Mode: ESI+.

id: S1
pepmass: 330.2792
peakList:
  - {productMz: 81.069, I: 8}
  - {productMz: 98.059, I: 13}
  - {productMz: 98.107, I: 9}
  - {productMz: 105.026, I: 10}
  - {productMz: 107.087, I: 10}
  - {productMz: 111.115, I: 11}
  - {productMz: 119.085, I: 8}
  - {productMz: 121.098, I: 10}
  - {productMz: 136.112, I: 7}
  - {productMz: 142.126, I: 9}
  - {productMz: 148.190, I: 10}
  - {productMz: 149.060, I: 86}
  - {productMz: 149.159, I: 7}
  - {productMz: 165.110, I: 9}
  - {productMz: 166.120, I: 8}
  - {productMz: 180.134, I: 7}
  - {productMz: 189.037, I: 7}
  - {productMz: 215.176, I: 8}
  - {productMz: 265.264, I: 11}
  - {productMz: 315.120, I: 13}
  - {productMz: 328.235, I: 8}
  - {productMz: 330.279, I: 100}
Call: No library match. Formula: undetermined. Fragments with one fitting formula: 136.112 C9H14N+, 119.085 C9H11+. tR 7.3 min.

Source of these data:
Sample origin: Homo sapiens
MS platform: maXis
Sample: material: feces
Study: Danone fermentation study
Keywords: fecal, fermentation, fermented foods
MassIVE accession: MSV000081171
